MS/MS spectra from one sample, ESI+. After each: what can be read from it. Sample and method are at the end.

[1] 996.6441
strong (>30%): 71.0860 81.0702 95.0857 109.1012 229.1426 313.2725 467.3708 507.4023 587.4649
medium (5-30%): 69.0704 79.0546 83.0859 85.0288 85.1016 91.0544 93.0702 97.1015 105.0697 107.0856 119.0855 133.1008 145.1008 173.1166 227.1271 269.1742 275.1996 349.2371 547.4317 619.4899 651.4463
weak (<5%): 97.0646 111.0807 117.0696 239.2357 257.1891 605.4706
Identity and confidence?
Fragments with one fitting formula: 145.1008 C11H13+, 133.1008 C10H13+, 119.0855 C9H11+, 109.1012 C8H13+, 107.0856 C8H11+, 105.0697 C8H9+, 97.1015 C7H13+, 95.0857 C7H11+, 93.0702 C7H9+, 91.0544 C7H7+, 85.1016 C6H13+, 85.0288 C4H5O2+, 83.0859 C6H11+, 81.0702 C6H9+, 79.0546 C6H7+, 71.0860 C5H11+, 69.0704 C5H9+. Collision energy 27.5.

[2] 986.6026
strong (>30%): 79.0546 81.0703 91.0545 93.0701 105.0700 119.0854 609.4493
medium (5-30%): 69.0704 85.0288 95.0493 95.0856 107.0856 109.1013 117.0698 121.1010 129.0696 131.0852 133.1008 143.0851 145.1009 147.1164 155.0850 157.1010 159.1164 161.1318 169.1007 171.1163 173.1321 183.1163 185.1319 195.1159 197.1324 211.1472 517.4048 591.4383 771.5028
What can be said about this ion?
Fragments with one fitting formula: 173.1321 C13H17+, 171.1163 C13H15+, 169.1007 C13H13+, 161.1318 C12H17+, 159.1164 C12H15+, 157.1010 C12H13+, 155.0850 C12H11+, 147.1164 C11H15+, 145.1009 C11H13+, 143.0851 C11H11+, 133.1008 C10H13+, 131.0852 C10H11+, 129.0696 C10H9+, 121.1010 C9H13+, 119.0854 C9H11+, 117.0698 C9H9+, 109.1013 C8H13+, 107.0856 C8H11+, 105.0700 C8H9+, 95.0856 C7H11+, 95.0493 C6H7O+, 93.0701 C7H9+, 91.0545 C7H7+, 85.0288 C4H5O2+, 81.0703 C6H9+, 79.0546 C6H7+. Collision energy 27.5.

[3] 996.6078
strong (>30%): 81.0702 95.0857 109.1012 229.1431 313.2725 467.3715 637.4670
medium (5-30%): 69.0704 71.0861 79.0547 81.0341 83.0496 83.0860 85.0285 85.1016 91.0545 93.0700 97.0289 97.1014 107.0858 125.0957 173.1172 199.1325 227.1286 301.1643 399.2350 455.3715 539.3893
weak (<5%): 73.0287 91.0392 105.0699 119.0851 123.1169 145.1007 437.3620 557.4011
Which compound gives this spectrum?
Best ion formula, uncertain: C49H90NO19+. Collision energy 27.5.
Peaks: 637.4670: C37H65O8+ | 467.3715: C28H51O5+ | 455.3715: C27H51O5+ | 313.2725: C19H37O3+ | 301.1643: C15H25O6+ | 229.1431: C12H21O4+ | 199.1325: C11H19O3+ | 173.1172: C9H17O3+ | 125.0957: C8H13O+ | 119.0851: C9H11+ | 109.1012: C8H13+ | 107.0858: C8H11+ | 97.1014: C7H13+ | 97.0289: C5H5O2+ | 95.0857: C7H11+ | 93.0700: C7H9+ | 91.0545: C7H7+ | 85.1016: C6H13+ | 85.0285: C4H5O2+ | 83.0860: C6H11+ | 83.0496: C5H7O+ | 81.0702: C6H9+ | 81.0341: C5H5O+ | 79.0547: C6H7+ | 71.0861: C5H11+ | 69.0704: C5H9+

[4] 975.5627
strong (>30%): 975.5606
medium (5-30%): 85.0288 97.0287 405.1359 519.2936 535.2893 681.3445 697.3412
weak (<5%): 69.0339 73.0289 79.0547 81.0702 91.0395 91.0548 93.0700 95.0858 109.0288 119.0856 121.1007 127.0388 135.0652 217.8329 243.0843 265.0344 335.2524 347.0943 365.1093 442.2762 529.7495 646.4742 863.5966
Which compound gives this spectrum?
Fragments with one fitting formula: 135.0652 C5H11O4+, 127.0388 C6H7O3+, 121.1007 C9H13+, 119.0856 C9H11+, 109.0288 C6H5O2+, 97.0287 C5H5O2+, 95.0858 C7H11+, 93.0700 C7H9+, 85.0288 C4H5O2+, 81.0702 C6H9+, 79.0547 C6H7+, 73.0289 C3H5O2+, 69.0339 C4H5O+. Collision energy 27.5.

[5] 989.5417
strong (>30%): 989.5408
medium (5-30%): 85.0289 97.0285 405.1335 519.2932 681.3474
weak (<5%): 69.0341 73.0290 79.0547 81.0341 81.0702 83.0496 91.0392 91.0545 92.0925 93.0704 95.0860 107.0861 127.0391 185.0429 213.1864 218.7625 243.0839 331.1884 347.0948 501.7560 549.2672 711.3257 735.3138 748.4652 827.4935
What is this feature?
Best ion formula, uncertain: C51H82NaO17+. Collision energy 27.5.
Peaks: 989.5408: C51H82NaO17+ precursor | 405.1335: C24H21O6+ | 347.0948: C12H20NaO10+ | 331.1884: C18H28NaO4+ | 243.0839: C9H16NaO6+ | 127.0391: C6H7O3+ | 107.0861: C8H11+ | 97.0285: C5H5O2+ | 95.0860: C7H11+ | 93.0704: C7H9+ | 91.0545: C7H7+ | 91.0392: C3H7O3+ | 85.0289: C4H5O2+ | 83.0496: C5H7O+ | 81.0702: C6H9+ | 81.0341: C5H5O+ | 79.0547: C6H7+ | 73.0290: C3H5O2+ | 69.0341: C4H5O+

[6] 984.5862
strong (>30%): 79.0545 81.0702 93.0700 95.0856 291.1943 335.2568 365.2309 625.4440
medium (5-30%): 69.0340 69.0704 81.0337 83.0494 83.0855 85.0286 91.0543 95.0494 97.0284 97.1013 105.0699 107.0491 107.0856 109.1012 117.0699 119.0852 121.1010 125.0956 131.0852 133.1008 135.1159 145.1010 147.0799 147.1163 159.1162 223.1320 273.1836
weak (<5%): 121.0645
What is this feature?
Fragments with one fitting formula: 159.1162 C12H15+, 147.1163 C11H15+, 147.0799 C10H11O+, 145.1010 C11H13+, 133.1008 C10H13+, 131.0852 C10H11+, 125.0956 C8H13O+, 121.1010 C9H13+, 119.0852 C9H11+, 117.0699 C9H9+, 109.1012 C8H13+, 107.0856 C8H11+, 107.0491 C7H7O+, 105.0699 C8H9+, 97.1013 C7H13+, 97.0284 C5H5O2+, 95.0856 C7H11+, 95.0494 C6H7O+, 93.0700 C7H9+, 91.0543 C7H7+, 85.0286 C4H5O2+, 83.0855 C6H11+, 83.0494 C5H7O+, 81.0702 C6H9+, 81.0337 C5H5O+, 79.0545 C6H7+, 69.0704 C5H9+, 69.0340 C4H5O+. Collision energy 27.5.

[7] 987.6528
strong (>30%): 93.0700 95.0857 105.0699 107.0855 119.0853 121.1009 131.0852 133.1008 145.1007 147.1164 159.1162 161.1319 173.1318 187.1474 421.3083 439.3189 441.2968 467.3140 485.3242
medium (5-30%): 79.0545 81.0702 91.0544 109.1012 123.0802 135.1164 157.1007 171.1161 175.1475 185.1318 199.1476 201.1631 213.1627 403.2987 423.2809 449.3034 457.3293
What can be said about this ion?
Fragments with one fitting formula: 173.1318 C13H17+, 171.1161 C13H15+, 161.1319 C12H17+, 159.1162 C12H15+, 157.1007 C12H13+, 147.1164 C11H15+, 145.1007 C11H13+, 135.1164 C10H15+, 133.1008 C10H13+, 131.0852 C10H11+, 123.0802 C8H11O+, 121.1009 C9H13+, 119.0853 C9H11+, 109.1012 C8H13+, 107.0855 C8H11+, 105.0699 C8H9+, 95.0857 C7H11+, 93.0700 C7H9+, 91.0544 C7H7+, 81.0702 C6H9+, 79.0545 C6H7+. Collision energy 27.5.

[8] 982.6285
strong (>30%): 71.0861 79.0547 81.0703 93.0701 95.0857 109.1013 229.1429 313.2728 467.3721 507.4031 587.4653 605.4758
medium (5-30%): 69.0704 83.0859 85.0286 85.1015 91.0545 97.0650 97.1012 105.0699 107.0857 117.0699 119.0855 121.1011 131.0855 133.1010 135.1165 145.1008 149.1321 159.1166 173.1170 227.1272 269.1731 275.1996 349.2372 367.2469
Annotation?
Fragments with one fitting formula: 173.1170 C9H17O3+, 159.1166 C12H15+, 149.1321 C11H17+, 145.1008 C11H13+, 135.1165 C10H15+, 133.1010 C10H13+, 131.0855 C10H11+, 121.1011 C9H13+, 119.0855 C9H11+, 117.0699 C9H9+, 109.1013 C8H13+, 107.0857 C8H11+, 105.0699 C8H9+, 97.1012 C7H13+, 97.0650 C6H9O+, 95.0857 C7H11+, 93.0701 C7H9+, 91.0545 C7H7+, 85.1015 C6H13+, 85.0286 C4H5O2+, 83.0859 C6H11+, 81.0703 C6H9+, 79.0547 C6H7+. Collision energy 27.5.

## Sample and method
Organism listed for the study: Nerium oleander
Mass spectrometer: Q Exactive
Title: Reference metabolome of Nerium oleander, several tissues, redundant spectra removed
